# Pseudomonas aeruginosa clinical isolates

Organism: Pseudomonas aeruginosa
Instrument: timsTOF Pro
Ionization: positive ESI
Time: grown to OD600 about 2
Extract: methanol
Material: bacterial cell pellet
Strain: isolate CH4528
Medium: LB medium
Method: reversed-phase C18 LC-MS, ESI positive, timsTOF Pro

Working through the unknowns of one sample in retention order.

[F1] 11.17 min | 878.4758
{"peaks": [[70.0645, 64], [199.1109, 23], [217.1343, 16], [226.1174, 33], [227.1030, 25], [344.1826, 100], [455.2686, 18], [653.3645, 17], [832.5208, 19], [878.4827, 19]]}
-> Tentative composition C44H64N9O10+. The call may need more than this one scan.
Annotated peaks: m/z 878.4827 C44H64N9O10+ (precursor) | m/z 227.1030 C10H15N2O4+ | m/z 226.1174 C8H14N6O2+• | m/z 217.1343 C13H17N2O+ | m/z 199.1109 C12H13N3+• | m/z 70.0645 C4H8N+

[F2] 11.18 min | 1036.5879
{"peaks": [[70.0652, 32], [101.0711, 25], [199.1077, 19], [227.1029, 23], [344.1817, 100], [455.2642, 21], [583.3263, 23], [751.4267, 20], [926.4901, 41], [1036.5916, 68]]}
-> By mass alone: 101.0711 C4H9N2O+, 70.0652 C4H8N+.

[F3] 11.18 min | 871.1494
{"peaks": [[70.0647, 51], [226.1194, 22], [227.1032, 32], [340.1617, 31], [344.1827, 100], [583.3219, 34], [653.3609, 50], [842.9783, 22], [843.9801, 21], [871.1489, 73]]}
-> By mass alone: 70.0647 C4H8N+.

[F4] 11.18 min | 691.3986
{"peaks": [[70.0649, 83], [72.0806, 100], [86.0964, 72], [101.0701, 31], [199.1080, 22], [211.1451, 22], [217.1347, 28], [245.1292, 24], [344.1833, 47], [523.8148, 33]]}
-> By mass alone: 86.0964 C5H12N+, 72.0806 C4H10N+, 70.0649 C4H8N+.

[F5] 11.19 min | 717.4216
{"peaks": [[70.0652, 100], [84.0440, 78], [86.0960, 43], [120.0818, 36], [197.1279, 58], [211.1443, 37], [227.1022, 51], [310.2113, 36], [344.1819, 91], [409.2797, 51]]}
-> By mass alone: 86.0960 C5H12N+, 84.0440 C4H6NO+, 70.0652 C4H8N+.

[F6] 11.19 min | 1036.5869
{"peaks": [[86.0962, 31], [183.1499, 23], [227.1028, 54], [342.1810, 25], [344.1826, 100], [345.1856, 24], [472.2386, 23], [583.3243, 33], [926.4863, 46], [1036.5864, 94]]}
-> By mass alone: 86.0962 C5H12N+.

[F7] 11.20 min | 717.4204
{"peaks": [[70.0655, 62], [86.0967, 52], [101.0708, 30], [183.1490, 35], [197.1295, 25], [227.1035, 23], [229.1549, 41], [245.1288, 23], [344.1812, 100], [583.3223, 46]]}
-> By mass alone: 101.0708 C4H9N2O+, 86.0967 C5H12N+, 70.0655 C4H8N+.

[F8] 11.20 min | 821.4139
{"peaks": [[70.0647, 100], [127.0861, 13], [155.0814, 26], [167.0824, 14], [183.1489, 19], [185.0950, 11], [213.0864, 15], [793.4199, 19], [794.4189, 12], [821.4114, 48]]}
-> Neutral losses: CO to 793.4199. By mass alone: 155.0814 C7H11N2O2+, 70.0647 C4H8N+.

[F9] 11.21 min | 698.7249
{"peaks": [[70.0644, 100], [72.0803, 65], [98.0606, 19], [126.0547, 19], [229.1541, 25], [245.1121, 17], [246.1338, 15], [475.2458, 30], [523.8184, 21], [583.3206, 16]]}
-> By mass alone: 98.0606 C5H8NO+, 72.0803 C4H10N+.

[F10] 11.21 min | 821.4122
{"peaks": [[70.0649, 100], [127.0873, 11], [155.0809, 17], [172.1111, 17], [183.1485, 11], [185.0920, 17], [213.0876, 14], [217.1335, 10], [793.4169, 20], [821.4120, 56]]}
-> Neutral losses: CO to 793.4169. By mass alone: 127.0873 C6H11N2O+, 70.0649 C4H8N+.

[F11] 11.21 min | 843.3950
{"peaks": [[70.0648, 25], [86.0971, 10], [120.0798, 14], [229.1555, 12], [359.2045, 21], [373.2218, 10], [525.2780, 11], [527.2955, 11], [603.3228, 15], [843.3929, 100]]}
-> By mass alone: 86.0971 C5H12N+, 70.0648 C4H8N+.

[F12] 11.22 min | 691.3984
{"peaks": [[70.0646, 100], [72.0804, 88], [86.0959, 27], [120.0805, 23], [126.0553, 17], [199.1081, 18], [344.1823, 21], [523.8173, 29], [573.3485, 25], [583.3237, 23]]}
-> By mass alone: 126.0553 C6H8NO2+, 120.0805 C8H10N+, 86.0959 C5H12N+, 72.0804 C4H10N+, 70.0646 C4H8N+.

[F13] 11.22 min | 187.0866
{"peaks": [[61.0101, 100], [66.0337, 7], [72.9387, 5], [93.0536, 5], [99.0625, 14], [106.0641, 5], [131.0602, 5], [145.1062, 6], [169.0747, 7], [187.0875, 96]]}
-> Tentative composition C11H11N2O+. This scan alone may not settle the call. Some main peaks are unassigned, so the spectrum may be mixed.

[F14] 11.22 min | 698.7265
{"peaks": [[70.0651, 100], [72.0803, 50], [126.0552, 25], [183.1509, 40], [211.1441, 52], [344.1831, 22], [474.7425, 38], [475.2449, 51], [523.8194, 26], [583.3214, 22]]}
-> By mass alone: 126.0552 C6H8NO2+, 72.0803 C4H10N+, 70.0651 C4H8N+.

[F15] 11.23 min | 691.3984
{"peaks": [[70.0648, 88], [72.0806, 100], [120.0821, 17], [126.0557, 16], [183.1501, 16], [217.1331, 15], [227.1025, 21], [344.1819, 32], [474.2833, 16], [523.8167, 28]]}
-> By mass alone: 126.0557 C6H8NO2+, 72.0806 C4H10N+, 70.0648 C4H8N+.

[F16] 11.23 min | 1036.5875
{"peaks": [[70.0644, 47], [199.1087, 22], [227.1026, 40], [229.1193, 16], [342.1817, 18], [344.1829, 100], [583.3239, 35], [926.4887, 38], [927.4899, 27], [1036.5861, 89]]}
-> No annotation.

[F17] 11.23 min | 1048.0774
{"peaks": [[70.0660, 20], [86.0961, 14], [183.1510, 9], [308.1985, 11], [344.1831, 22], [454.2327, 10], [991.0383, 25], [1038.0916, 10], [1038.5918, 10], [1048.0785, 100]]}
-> By mass alone: 86.0961 C5H12N+.

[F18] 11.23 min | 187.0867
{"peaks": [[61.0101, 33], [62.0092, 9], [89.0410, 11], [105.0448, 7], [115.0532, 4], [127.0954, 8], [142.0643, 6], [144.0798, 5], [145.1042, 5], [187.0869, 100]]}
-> Tentative composition C11H11N2O+. This scan alone may not settle the call.

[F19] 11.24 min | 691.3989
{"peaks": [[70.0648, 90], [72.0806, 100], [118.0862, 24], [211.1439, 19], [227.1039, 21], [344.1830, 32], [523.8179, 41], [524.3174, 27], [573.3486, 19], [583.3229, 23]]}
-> By mass alone: 118.0862 C5H12NO2+, 72.0806 C4H10N+, 70.0648 C4H8N+.

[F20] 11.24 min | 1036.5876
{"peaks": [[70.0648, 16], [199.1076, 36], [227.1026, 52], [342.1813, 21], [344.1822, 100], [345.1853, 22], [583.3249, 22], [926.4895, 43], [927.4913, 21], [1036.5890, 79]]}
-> By mass alone: 70.0648 C4H8N+.

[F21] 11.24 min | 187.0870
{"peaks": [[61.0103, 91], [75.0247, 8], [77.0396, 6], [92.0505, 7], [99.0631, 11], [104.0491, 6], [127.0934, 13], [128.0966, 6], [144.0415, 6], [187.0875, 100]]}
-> Tentative composition C11H11N2O+. Some main peaks are unassigned, so the spectrum may be mixed.

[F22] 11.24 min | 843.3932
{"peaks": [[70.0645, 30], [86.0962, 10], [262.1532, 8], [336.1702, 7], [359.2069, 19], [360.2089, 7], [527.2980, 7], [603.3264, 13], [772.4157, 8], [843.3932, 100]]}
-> By mass alone: 86.0962 C5H12N+.

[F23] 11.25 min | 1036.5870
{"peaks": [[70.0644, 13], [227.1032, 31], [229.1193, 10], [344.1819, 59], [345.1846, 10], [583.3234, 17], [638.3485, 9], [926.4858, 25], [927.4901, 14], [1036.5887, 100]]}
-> No annotation.

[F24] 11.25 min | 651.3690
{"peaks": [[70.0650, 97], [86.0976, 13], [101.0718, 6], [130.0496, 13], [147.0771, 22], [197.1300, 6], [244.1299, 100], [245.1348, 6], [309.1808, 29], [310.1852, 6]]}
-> Tentative composition C31H51N6O9+.
Annotated peaks: m/z 309.1808 C16H25N2O4+ | m/z 244.1299 C10H18N3O4+ | m/z 147.0771 C5H11N2O3+ | m/z 130.0496 C5H8NO3+ | m/z 101.0718 C4H9N2O+ | m/z 70.0650 C4H8N+

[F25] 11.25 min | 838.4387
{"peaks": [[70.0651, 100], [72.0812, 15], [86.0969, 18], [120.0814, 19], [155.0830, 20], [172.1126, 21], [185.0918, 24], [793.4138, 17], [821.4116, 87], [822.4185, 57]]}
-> Neutral losses: NH3 to 821.4116. By mass alone: 172.1126 C12H14N+, 120.0814 C8H10N+, 86.0969 C5H12N+, 72.0812 C4H10N+, 70.0651 C4H8N+.

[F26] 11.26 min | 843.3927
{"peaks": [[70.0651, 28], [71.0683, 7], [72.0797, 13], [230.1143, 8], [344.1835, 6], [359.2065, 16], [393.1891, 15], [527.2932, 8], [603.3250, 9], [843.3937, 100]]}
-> By mass alone: 70.0651 C4H8N+.

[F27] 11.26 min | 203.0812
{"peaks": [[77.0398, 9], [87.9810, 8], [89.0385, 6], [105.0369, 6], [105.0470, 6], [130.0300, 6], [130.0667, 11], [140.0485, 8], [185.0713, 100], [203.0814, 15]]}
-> [M+H]+ of C11H10N2O2; best candidate, uncertain: Vasicinone, O=c1c2ccccc2nc2n1CCC2O. This scan alone may not settle the call.
Annotated peaks: m/z 203.0814 C11H11N2O2+ (precursor) | m/z 185.0713 C11H9N2O+ loss of H2O | m/z 89.0385 C7H5+
Possible structures for C11H10N2O2 [M+H]+ (probability): Vasicinone, O=c1c2ccccc2nc2n1CCC2O: 0.63 | other: 0.37

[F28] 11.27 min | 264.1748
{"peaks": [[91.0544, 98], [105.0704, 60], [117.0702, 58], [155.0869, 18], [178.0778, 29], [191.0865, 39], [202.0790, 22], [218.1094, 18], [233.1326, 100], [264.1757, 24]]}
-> [M+H]+ of C19H21N, probably Nortriptyline, CNCCC=C1c2ccccc2CCc2ccccc21.
Annotated peaks: m/z 264.1757 C19H22N+ (precursor) | m/z 233.1326 C18H17+ loss of CH5N | m/z 218.1094 C17H14+• | m/z 191.0865 C15H11+ loss of C4H11N | m/z 178.0778 C14H10+• | m/z 117.0702 C9H9+ | m/z 105.0704 C8H9+ | m/z 91.0544 C7H7+ benzyl/tropylium
Possible structures for C19H21N [M+H]+ (probability): Nortriptyline, CNCCC=C1c2ccccc2CCc2ccccc21: 0.72 | other: 0.28

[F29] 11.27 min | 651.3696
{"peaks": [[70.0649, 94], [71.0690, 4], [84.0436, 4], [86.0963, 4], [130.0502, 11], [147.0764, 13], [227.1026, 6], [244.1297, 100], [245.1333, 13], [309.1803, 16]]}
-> Tentative composition C31H51N6O9+.
Annotated peaks: m/z 309.1803 C16H25N2O4+ | m/z 244.1297 C10H18N3O4+ | m/z 227.1026 C10H15N2O4+ | m/z 147.0764 C5H11N2O3+ | m/z 130.0502 C5H8NO3+ | m/z 86.0963 C5H12N+ | m/z 70.0649 C4H8N+

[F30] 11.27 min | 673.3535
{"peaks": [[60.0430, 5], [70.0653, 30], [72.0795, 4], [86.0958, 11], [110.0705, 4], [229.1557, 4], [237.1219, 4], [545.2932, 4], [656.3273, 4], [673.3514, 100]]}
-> Tentative composition C31H50N6NaO9+. Another ion of the same compound would help confirm this.
Annotated peaks: m/z 673.3514 C31H50N6NaO9+ (precursor) | m/z 656.3273 C31H47N5NaO9+ loss of NH3 | m/z 237.1219 C10H18N2NaO3+ | m/z 86.0958 C5H12N+ | m/z 70.0653 C4H8N+

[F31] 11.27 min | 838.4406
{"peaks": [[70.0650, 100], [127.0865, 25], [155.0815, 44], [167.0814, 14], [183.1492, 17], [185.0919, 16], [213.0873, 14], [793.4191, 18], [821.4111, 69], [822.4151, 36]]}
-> Neutral losses: CH3NO to 793.4191. By mass alone: 167.0814 C8H11N2O2+, 155.0815 C7H11N2O2+, 127.0865 C6H11N2O+, 70.0650 C4H8N+.

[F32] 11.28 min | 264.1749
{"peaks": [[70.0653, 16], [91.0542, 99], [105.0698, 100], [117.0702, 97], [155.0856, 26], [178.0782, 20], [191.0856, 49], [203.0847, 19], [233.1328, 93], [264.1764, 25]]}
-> [M+H]+ of C19H21N, probably Nortriptyline, CNCCC=C1c2ccccc2CCc2ccccc21. Class: Dibenzocycloheptenes.
Annotated peaks: m/z 264.1764 C19H22N+ (precursor) | m/z 233.1328 C18H17+ loss of CH5N | m/z 191.0856 C15H11+ loss of C4H11N | m/z 178.0782 C14H10+• | m/z 155.0856 C12H11+ | m/z 117.0702 C9H9+ | m/z 105.0698 C8H9+ | m/z 91.0542 C7H7+ benzyl/tropylium | m/z 70.0653 C4H8N+
Possible structures for C19H21N [M+H]+ (probability): Nortriptyline, CNCCC=C1c2ccccc2CCc2ccccc21: 0.73 | other: 0.27

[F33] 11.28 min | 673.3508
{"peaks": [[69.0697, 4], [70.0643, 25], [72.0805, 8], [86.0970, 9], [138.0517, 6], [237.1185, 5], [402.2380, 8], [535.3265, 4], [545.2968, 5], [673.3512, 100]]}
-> Tentative composition C31H50N6NaO9+. Another ion of the same compound would help confirm this.
Annotated peaks: m/z 673.3512 C31H50N6NaO9+ (precursor) | m/z 86.0970 C5H12N+ | m/z 72.0805 C4H10N+ | m/z 70.0643 C4H8N+ | m/z 69.0697 C5H9+

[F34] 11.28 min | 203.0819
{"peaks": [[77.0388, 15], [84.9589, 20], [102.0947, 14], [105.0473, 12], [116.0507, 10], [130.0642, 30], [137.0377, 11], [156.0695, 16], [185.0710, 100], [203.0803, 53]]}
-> [M+H]+ of C11H10N2O2; best candidate, uncertain: Vasicinone, O=c1c2ccccc2nc2n1CCC2O.
Annotated peaks: m/z 203.0803 C11H11N2O2+ (precursor) | m/z 185.0710 C11H9N2O+ loss of H2O | m/z 77.0388 C6H5+
Possible structures for C11H10N2O2 [M+H]+ (probability): Vasicinone, O=c1c2ccccc2nc2n1CCC2O: 0.68 | other: 0.32
